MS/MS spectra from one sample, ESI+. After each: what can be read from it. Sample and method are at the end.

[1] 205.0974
<peak mz="87.0446" i="49"/> [C4H7O2+],<peak mz="91.0547" i="5"/> [C7H7+],<peak mz="105.9351" i="6"/>,<peak mz="120.0809" i="100"/> [C8H10N+],<peak mz="128.9508" i="12"/>,<peak mz="131.0492" i="8"/> [C9H7O+],<peak mz="132.0808" i="16"/> [C9H10N+],<peak mz="146.9612" i="6"/>,<peak mz="148.0757" i="6"/> [C9H10NO+],<peak mz="160.0758" i="5"/> [C10H10NO+],<peak mz="163.9401" i="23"/>,<peak mz="177.1022" i="22"/> [C10H13N2O+],<peak mz="181.9507" i="15"/>,<peak mz="205.0970" i="35"/> [precursor]
Tentatively O=C1CNC(=O)C(Cc2ccccc2)N1 or a related isomer (C11H12N2O2, [M+H]+). Elutes at 2.6 min.
Ranked candidates for C11H12N2O2 [M+H]+: O=C1CNC(=O)C(Cc2ccccc2)N1, p=0.55 | 5-benzyl-1,3-diazinane-4,6-dione, O=C1NCNC(=O)C1Cc1ccccc1, p=0.03 | something else, p=0.42

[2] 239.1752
<peak mz="121.0648" i="100"/> [C8H9O+],<peak mz="138.0912" i="52"/> [C8H12NO+],<peak mz="194.1173" i="83"/> [C11H16NO2+]
C13H23N2O2+; most likely C13H19NO2 as [M+NH4]+. No structure assigned. Elutes at 3.4 min.
Ranked candidates for C13H19NO2 [M+NH4]+: CCC(C)C(=O)NCCc1ccc(O)cc1, p=0.13 | C5:0 Tyramine, CCCCC(=O)NCCc1ccc(O)cc1, p=0.08 | N-[2-(4-hydroxyphenyl)ethyl]-3-methylbutanamide, CC(C)CC(=O)NCCc1ccc(O)cc1, p=0.06 | something else, p=0.73

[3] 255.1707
<peak mz="91.0548" i="3"/>,<peak mz="119.0492" i="3"/>,<peak mz="137.0602" i="3"/>,<peak mz="151.0753" i="100"/> [C9H11O2+],<peak mz="168.1018" i="15"/> [C9H14NO2+],<peak mz="193.0852" i="3"/>,<peak mz="210.1124" i="57"/> [C11H16NO3+],<peak mz="213.9223" i="11"/>,<peak mz="237.1023" i="3"/>
C13H23N2O3+; most likely C13H19NO3 as [M+NH4]+. No structure assigned. Elutes at 3.1 min.
Ranked candidates for C13H19NO3 [M+NH4]+: CCCC(=O)NCCc1ccc(O)c(OC)c1 (in silico), p=0.15 | COc1cc(CCNC(=O)C(C)C)ccc1O (in silico), p=0.06 | something else, p=0.79

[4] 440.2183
<peak mz="86.0606" i="11"/> [C4H8NO+],<peak mz="120.0810" i="14"/> [C8H10N+],<peak mz="121.0649" i="58"/> [C8H9O+],<peak mz="122.0714" i="3"/>,<peak mz="138.0913" i="81"/> [C8H12NO+],<peak mz="163.0752" i="3"/>,<peak mz="180.1018" i="100"/> [C10H14NO2+],<peak mz="233.1283" i="2"/>,<peak mz="261.1232" i="67"/> [C14H17N2O3+]
C24H30N3O5+; most likely C24H29N3O5 as [M+H]+. No structure assigned. Elutes at 3.3 min.

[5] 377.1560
<peak mz="84.9603" i="3"/>,<peak mz="216.0880" i="100"/> [C10H10N5O+],<peak mz="243.0874" i="4"/> [C12H11N4O2+],<peak mz="285.1122" i="2"/>,<peak mz="313.1068" i="14"/>,<peak mz="331.1170" i="4"/>,<peak mz="345.1304" i="27"/> [C15H17N6O4+],<peak mz="377.1559" i="38"/> [precursor]
Tentative composition C16H21N6O5+. Elutes at 3.3 min.
Ranked candidates for C16H20N6O5 [M+H]+: COC(=O)NC(CCc1c(C)nc2n(C)c3nc[nH]c3c(=O)n12)C(=O)OC, p=0.49 | something else, p=0.51

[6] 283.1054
<peak mz="83.0494" i="2"/> [C5H7O+],<peak mz="111.0444" i="11"/> [C6H7O2+],<peak mz="121.0648" i="2"/> [C8H9O+],<peak mz="130.0655" i="1"/> [C9H8N+],<peak mz="151.0753" i="2"/> [C9H11O2+],<peak mz="173.1074" i="17"/> [C11H13N2+],<peak mz="185.0708" i="3"/> [C11H9N2O+],<peak mz="211.0868" i="4"/> [C13H11N2O+],<peak mz="235.0862" i="2"/>,<peak mz="239.0818" i="4"/>,<peak mz="247.0856" i="2"/>,<peak mz="265.0965" i="2"/>,<peak mz="265.1343" i="2"/>,<peak mz="283.1059" i="100"/> [precursor]
Tentative composition C14H16N2NaO3+. A better scan would help confirm this. Elutes at 3.1 min.

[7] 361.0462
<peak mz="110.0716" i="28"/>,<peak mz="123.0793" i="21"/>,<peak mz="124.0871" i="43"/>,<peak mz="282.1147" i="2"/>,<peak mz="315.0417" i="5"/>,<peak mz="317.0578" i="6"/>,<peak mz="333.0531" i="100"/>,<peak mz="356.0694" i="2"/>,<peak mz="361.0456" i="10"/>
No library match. Ranked ion formulas (unconfirmed): C11H15N4O6P2+ (score 0.21, explains 85%). Elutes at 3.3 min.

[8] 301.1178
<peak mz="89.0601" i="2"/>,<peak mz="136.0759" i="3"/>,<peak mz="144.0808" i="8"/> [C10H10N+],<peak mz="158.0602" i="3"/>,<peak mz="164.0935" i="4"/>,<peak mz="185.0711" i="3"/>,<peak mz="211.0867" i="15"/> [C13H11N2O+],<peak mz="223.0868" i="2"/>,<peak mz="235.0865" i="3"/>,<peak mz="239.0814" i="19"/> [C14H11N2O2+],<peak mz="247.0872" i="5"/> [C16H11N2O+],<peak mz="265.0968" i="4"/> [C16H13N2O2+],<peak mz="283.1076" i="100"/> [C16H15N2O3+],<peak mz="301.1196" i="15"/> [precursor]
Tentatively 3,4,5-trihydroxy-1-(9H-pyrido[3,4-b]indol-1-yl)pentan-1-one, O=C(CC(O)C(O)CO)c1nccc2c1[nH]c1ccccc12 (C16H16N2O4, [M+H]+). Elutes at 2.7 min.
Ranked candidates for C16H16N2O4 [M+H]+: 3,4,5-trihydroxy-1-(9H-pyrido[3,4-b]indol-1-yl)pentan-1-one, O=C(CC(O)C(O)CO)c1nccc2c1[nH]c1ccccc12, p=0.63 | 3,4,5-trihydroxy-2-(9H-pyrido[3,4-b]indol-1-yl)pentanal, O=CC(c1nccc2c1[nH]c1ccccc12)C(O)C(O)CO, p=0.03 | something else, p=0.34

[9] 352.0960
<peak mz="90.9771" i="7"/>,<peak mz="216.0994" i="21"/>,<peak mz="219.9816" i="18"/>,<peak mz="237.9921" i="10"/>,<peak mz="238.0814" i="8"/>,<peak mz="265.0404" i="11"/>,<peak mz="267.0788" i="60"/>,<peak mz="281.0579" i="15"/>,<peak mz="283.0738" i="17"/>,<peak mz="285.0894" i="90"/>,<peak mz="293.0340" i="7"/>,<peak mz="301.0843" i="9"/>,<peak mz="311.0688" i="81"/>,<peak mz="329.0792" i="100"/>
Probably not a sample metabolite as such: iron adduct ion, FeC14H22N3O4+. A better scan would help confirm this. Elutes at 3.4 min.

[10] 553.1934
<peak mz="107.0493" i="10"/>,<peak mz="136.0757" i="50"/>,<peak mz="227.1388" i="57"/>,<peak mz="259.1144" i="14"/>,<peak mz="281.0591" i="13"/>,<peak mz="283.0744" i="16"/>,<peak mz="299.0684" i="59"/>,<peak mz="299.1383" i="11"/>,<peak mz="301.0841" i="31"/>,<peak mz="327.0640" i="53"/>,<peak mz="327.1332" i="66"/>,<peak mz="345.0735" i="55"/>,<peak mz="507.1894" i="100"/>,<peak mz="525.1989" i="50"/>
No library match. Ranked ion formulas (unconfirmed): C27H29N4O9+ (score 0.11, explains 98%). Losses from the precursor: CO to 525.1989, CH2O2 to 507.1894. Small ions: 107.0493 C7H7O+. Elutes at 3.0 min.

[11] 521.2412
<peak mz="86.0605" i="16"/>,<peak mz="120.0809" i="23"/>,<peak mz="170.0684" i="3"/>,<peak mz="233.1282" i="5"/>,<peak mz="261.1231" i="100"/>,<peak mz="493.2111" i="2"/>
The ion at 261.1231 would be the monomer if this is a proton-bound dimer. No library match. Formula: undetermined. Small ions: 120.0809 C8H10N+, 86.0605 C4H8NO+. Elutes at 3.3 min.

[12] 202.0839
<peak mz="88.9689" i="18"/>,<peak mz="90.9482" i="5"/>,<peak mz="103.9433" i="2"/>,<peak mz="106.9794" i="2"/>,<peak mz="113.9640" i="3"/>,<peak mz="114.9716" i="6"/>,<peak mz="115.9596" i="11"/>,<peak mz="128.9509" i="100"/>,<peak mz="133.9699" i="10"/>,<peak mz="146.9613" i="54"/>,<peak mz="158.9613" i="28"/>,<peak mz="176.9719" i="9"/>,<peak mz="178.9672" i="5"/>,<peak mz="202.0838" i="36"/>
Likely inorganic or metal-containing ion. Elutes at 3.1 min.

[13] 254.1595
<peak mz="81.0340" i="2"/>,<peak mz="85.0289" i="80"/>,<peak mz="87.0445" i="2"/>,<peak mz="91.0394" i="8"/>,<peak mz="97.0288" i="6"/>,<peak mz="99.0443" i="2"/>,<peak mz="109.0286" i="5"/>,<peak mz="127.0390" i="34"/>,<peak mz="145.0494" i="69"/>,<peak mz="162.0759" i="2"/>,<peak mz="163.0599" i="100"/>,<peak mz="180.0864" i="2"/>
C10H24NO6+; most likely C10H20O6 as [M+NH4]+. No structure assigned. Much of the strong signal is not assigned to this ion. Elutes at 2.9 min.

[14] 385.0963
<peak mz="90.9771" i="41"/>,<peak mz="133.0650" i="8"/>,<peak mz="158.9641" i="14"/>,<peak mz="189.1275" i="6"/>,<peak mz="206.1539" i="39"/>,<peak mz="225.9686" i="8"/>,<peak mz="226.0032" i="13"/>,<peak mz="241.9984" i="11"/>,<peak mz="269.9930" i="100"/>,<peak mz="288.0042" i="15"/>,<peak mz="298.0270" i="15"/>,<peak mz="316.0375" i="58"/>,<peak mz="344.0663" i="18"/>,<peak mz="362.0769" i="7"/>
Probably not a sample metabolite as such: iron adduct ion, FeC16H25O7+. Elutes at 3.0 min.

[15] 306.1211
<peak mz="164.0927" i="1"/>,<peak mz="227.9602" i="1"/>,<peak mz="236.0591" i="1"/>,<peak mz="237.0625" i="1"/>,<peak mz="254.0688" i="1"/>,<peak mz="255.0735" i="1"/>,<peak mz="265.0583" i="1"/>,<peak mz="265.1148" i="1"/>,<peak mz="270.9781" i="1"/>,<peak mz="276.1107" i="22"/> [C15H15N3NaO+],<peak mz="288.1105" i="25"/> [C16H15N3NaO+],<peak mz="290.9697" i="1"/>,<peak mz="306.1209" i="100"/> [precursor]
C16H17N3NaO2+; most likely C16H17N3O2 as [M+Na]+. No structure assigned. This ion alone may not settle the call. Elutes at 2.9 min.

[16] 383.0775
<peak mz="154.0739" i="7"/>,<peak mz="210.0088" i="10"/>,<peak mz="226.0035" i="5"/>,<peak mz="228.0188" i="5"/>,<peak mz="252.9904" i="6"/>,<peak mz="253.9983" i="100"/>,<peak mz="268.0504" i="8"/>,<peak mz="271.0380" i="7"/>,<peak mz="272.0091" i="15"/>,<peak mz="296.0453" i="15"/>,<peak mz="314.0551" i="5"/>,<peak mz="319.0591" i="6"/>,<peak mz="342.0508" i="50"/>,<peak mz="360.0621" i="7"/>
Probably not a sample metabolite as such: iron adduct ion, FeC14H21N3O6+. Elutes at 2.7 min.

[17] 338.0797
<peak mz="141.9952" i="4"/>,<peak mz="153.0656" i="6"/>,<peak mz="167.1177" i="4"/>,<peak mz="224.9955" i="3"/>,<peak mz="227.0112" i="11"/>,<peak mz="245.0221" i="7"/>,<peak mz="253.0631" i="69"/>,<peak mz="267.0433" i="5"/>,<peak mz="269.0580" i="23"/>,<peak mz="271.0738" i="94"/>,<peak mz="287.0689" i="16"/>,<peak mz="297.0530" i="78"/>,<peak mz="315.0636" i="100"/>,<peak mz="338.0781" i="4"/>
Probably not a sample metabolite as such: iron adduct ion, FeC13H20N3O4+. A better scan would help confirm this. Elutes at 2.7 min.

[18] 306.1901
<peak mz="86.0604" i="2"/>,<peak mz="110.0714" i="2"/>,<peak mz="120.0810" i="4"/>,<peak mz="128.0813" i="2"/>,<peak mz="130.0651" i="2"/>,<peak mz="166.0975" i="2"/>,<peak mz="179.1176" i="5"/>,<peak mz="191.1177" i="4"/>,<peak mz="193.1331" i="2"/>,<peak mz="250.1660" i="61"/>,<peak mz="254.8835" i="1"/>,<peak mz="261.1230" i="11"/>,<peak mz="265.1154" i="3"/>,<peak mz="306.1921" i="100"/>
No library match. Ranked ion formulas (unconfirmed): C14H28NO6+ (score 0.16, explains 40%). Small ions: 120.0810 C8H10N+. Elutes at 3.1 min.

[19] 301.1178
<peak mz="130.0654" i="6"/> [C9H8N+],<peak mz="170.0601" i="3"/>,<peak mz="185.0708" i="3"/>,<peak mz="211.0865" i="16"/> [C13H11N2O+],<peak mz="235.0865" i="3"/>,<peak mz="239.0814" i="18"/> [C14H11N2O2+],<peak mz="247.0864" i="5"/> [C16H11N2O+],<peak mz="265.0969" i="5"/> [C16H13N2O2+],<peak mz="283.1076" i="100"/> [C16H15N2O3+],<peak mz="284.1030" i="5"/>,<peak mz="301.1184" i="15"/> [precursor]
Tentatively 3,4,5-trihydroxy-1-(9H-pyrido[3,4-b]indol-1-yl)pentan-1-one, O=C(CC(O)C(O)CO)c1nccc2c1[nH]c1ccccc12 (C16H16N2O4, [M+H]+). Elutes at 2.8 min.
Ranked candidates for C16H16N2O4 [M+H]+: 3,4,5-trihydroxy-1-(9H-pyrido[3,4-b]indol-1-yl)pentan-1-one, O=C(CC(O)C(O)CO)c1nccc2c1[nH]c1ccccc12, p=0.63 | 3,4,5-trihydroxy-2-(9H-pyrido[3,4-b]indol-1-yl)pentanal, O=CC(c1nccc2c1[nH]c1ccccc12)C(O)C(O)CO, p=0.03 | something else, p=0.34

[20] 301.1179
<peak mz="185.0709" i="4"/>,<peak mz="211.0864" i="13"/> [C13H11N2O+],<peak mz="213.0658" i="2"/>,<peak mz="235.0867" i="4"/>,<peak mz="239.0811" i="13"/> [C14H11N2O2+],<peak mz="247.0863" i="5"/> [C16H11N2O+],<peak mz="265.0969" i="4"/> [C16H13N2O2+],<peak mz="283.1074" i="100"/> [C16H15N2O3+],<peak mz="301.1179" i="13"/> [precursor]
Tentatively 3,4,5-trihydroxy-1-(9H-pyrido[3,4-b]indol-1-yl)pentan-1-one, O=C(CC(O)C(O)CO)c1nccc2c1[nH]c1ccccc12 (C16H16N2O4, [M+H]+). Elutes at 3.0 min.
Ranked candidates for C16H16N2O4 [M+H]+: 3,4,5-trihydroxy-1-(9H-pyrido[3,4-b]indol-1-yl)pentan-1-one, O=C(CC(O)C(O)CO)c1nccc2c1[nH]c1ccccc12, p=0.64 | 3,4,5-trihydroxy-2-(9H-pyrido[3,4-b]indol-1-yl)pentanal, O=CC(c1nccc2c1[nH]c1ccccc12)C(O)C(O)CO, p=0.03 | something else, p=0.33

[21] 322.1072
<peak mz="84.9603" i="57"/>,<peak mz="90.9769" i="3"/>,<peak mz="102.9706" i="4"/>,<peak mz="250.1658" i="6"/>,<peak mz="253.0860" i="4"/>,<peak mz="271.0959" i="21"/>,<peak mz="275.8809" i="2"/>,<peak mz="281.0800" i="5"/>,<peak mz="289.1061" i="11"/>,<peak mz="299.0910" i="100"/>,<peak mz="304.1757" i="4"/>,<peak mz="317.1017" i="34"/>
Probably not a sample metabolite as such: calcium adduct ion, CaC13H20N3O4+. Elutes at 2.7 min.

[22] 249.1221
<peak mz="84.9597" i="23"/>,<peak mz="86.0972" i="16"/> [C5H12N+],<peak mz="91.0547" i="94"/> [C7H7+],<peak mz="120.0807" i="20"/> [C8H10N+],<peak mz="121.0641" i="35"/> [C8H9O+],<peak mz="138.0899" i="22"/> [C6H13NNaO+],<peak mz="148.0385" i="30"/> [C8H6NO2+],<peak mz="158.0594" i="40"/> [C10H8NO+],<peak mz="175.0856" i="28"/>,<peak mz="203.1164" i="48"/> [C10H16N2NaO+],<peak mz="208.1317" i="20"/>,<peak mz="221.1143" i="100"/>,<peak mz="231.1141" i="100"/>
C11H18N2NaO3+; most likely C11H18N2O3 as [M+Na]+. No structure assigned. This ion alone may not settle the call. Elutes at 3.0 min.

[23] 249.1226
<peak mz="91.0547" i="100"/> [C7H7+],<peak mz="111.0442" i="9"/> [C6H7O2+],<peak mz="120.0812" i="40"/> [C8H10N+],<peak mz="139.1232" i="13"/> [C8H15N2+],<peak mz="146.0598" i="21"/> [C9H8NO+],<peak mz="158.0963" i="14"/> [C11H12N+],<peak mz="160.1118" i="13"/> [C11H14N+],<peak mz="161.0705" i="13"/> [C9H9N2O+],<peak mz="175.0860" i="24"/> [C10H11N2O+],<peak mz="193.9661" i="10"/>,<peak mz="203.1178" i="54"/>,<peak mz="231.0843" i="10"/>,<peak mz="231.1126" i="37"/>,<peak mz="249.1220" i="76"/> [precursor]
C11H18N2NaO3+; most likely C11H18N2O3 as [M+Na]+. No structure assigned. This ion alone may not settle the call. Elutes at 2.6 min.

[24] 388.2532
<peak mz="87.0445" i="3"/>,<peak mz="89.0602" i="100"/> [C4H9O2+],<peak mz="133.0859" i="65"/> [C6H13O3+],<peak mz="164.0932" i="4"/>,<peak mz="177.1120" i="22"/> [C8H17O4+],<peak mz="201.0753" i="3"/>,<peak mz="239.1489" i="2"/>,<peak mz="283.1743" i="5"/> [C12H27O7+],<peak mz="316.0374" i="4"/>,<peak mz="319.0951" i="7"/>,<peak mz="327.2010" i="3"/>,<peak mz="337.1029" i="4"/>,<peak mz="347.0842" i="4"/>,<peak mz="371.2273" i="36"/> [C16H35O9+]
Likely Octaethylene glycol, OCCOCCOCCOCCOCCOCCOCCOCCO (C16H34O9, [M+NH4]+). Elutes at 3.1 min.
Ranked candidates for C16H34O9 [M+NH4]+: Octaethylene glycol, OCCOCCOCCOCCOCCOCCOCCOCCO, p=0.90 | something else, p=0.10

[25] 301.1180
<peak mz="185.0710" i="4"/> [C11H9N2O+],<peak mz="211.0865" i="12"/> [C13H11N2O+],<peak mz="235.0858" i="3"/>,<peak mz="239.0812" i="14"/> [C14H11N2O2+],<peak mz="247.0863" i="5"/> [C16H11N2O+],<peak mz="265.0970" i="5"/> [C16H13N2O2+],<peak mz="283.1075" i="100"/> [C16H15N2O3+],<peak mz="301.1180" i="13"/> [precursor]
Tentatively 3,4,5-trihydroxy-1-(9H-pyrido[3,4-b]indol-1-yl)pentan-1-one, O=C(CC(O)C(O)CO)c1nccc2c1[nH]c1ccccc12 (C16H16N2O4, [M+H]+). Elutes at 3.1 min.
Ranked candidates for C16H16N2O4 [M+H]+: 3,4,5-trihydroxy-1-(9H-pyrido[3,4-b]indol-1-yl)pentan-1-one, O=C(CC(O)C(O)CO)c1nccc2c1[nH]c1ccccc12, p=0.64 | 3,4,5-trihydroxy-2-(9H-pyrido[3,4-b]indol-1-yl)pentanal, O=CC(c1nccc2c1[nH]c1ccccc12)C(O)C(O)CO, p=0.03 | something else, p=0.33

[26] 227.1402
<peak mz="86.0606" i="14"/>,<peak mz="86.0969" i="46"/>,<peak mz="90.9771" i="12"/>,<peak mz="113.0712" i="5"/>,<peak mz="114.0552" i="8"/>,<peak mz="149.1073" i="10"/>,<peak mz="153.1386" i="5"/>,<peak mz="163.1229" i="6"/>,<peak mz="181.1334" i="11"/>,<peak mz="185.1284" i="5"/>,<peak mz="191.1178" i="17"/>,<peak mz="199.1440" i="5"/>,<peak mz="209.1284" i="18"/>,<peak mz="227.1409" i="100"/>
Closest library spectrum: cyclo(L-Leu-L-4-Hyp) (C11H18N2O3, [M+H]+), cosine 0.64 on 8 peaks; too weak to name it. Ranked ion formulas (unconfirmed): C11H19N2O3+ (score 0.85, explains 94%). The first would be C11H18N2O3 as [M+H]+. Under C11H19N2O3+: peaks explained: 209.1284 C11H17N2O2+, 199.1440 C10H19N2O2+, 191.1178 C11H15N2O+, 185.1284 C9H17N2O2+, 181.1334 C10H17N2O+, 163.1229 C10H15N2+, 153.1386 C9H17N2+, 149.1073 C9H13N2+, 114.0552 C5H8NO2+, 113.0712 C5H9N2O+, 86.0969 C5H12N+, 86.0606 C4H8NO+. Elutes at 2.7 min.

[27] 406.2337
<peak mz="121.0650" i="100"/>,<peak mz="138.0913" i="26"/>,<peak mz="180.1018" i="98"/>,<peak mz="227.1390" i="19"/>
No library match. Ranked ion formulas (unconfirmed): C21H32N3O5+ (score 0.59, explains 100%). The first would be C21H31N3O5 as [M+H]+. Under C21H32N3O5+: main product ions: 227.1390 C11H19N2O3+, 180.1018 C10H14NO2+, 138.0913 C8H12NO+, 121.0650 C8H9O+. Elutes at 3.0 min.

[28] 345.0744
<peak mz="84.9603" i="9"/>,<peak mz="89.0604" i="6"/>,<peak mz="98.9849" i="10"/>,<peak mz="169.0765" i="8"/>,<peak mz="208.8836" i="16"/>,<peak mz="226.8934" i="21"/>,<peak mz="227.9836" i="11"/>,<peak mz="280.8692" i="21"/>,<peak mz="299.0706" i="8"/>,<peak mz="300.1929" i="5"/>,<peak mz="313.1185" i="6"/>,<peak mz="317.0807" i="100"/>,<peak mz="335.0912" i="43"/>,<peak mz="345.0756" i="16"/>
Likely inorganic or metal-containing ion. A better scan would help confirm this. Elutes at 2.8 min.

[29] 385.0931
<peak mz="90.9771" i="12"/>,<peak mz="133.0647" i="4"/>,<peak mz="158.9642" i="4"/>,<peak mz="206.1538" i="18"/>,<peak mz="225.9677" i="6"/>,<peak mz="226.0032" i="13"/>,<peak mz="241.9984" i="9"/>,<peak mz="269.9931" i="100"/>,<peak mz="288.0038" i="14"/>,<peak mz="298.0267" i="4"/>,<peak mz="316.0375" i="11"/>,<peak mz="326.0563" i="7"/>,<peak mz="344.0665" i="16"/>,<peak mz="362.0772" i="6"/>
Probably not a sample metabolite as such: iron adduct ion, FeC16H25O7+. Elutes at 3.0 min.

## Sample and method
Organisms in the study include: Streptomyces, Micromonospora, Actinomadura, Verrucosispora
MS platform: Q Exactive
Extract: ethyl acetate
Method: Q Exactive, C18, positive mode
Material: bacterial culture crude extract
Time: 7 days
Strain: PTE-029
Medium: medium A1
Title: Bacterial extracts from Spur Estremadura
